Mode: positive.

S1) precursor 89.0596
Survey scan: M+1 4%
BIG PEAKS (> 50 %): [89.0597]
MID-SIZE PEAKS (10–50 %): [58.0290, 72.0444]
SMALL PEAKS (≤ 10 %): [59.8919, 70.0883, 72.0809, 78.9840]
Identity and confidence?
Fragments with one fitting formula: 58.0290 C2H4NO+. RT 41.9 min.

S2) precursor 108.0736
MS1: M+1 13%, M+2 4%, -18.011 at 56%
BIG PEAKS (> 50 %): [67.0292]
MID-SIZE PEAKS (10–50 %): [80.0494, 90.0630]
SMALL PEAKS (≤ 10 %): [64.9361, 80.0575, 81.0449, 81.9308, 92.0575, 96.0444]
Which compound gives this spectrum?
Tentative composition C4H11O3+. The selected precursor is its M+1 isotope peak. RT 42.0 min.

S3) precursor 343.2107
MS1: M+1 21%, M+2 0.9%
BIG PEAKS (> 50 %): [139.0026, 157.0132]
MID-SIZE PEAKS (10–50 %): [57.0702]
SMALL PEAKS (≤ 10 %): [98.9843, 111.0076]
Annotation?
[M+H]+ of C18H30O6; a weak lead is tributyl (Z)-prop-1-ene-1,2,3-tricarboxylate, CCCCOC(=O)C=C(CC(=O)OCCCC)C(=O)OCCCC or something close to it. Likely class: Carboxylic acids and derivatives. Confidence 0.53. RT 42.0 min.
Peak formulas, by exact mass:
  57.0702 = C4H9+
  111.0076 = C5H3O3+
  157.0132 = C6H5O5+

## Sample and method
Source: Mus musculus
Instrument: Thermo Exactive Plus Orbitrap
This injection: treatment: medium control (no LPS, complete medium); time: 9 h; method: HILIC, positive mode; material: bone marrow-derived macrophages; genotype: wild type; chromatography: HILIC; XBridge BEH Amide (150 x 2.1mm, 2.5um)
Project: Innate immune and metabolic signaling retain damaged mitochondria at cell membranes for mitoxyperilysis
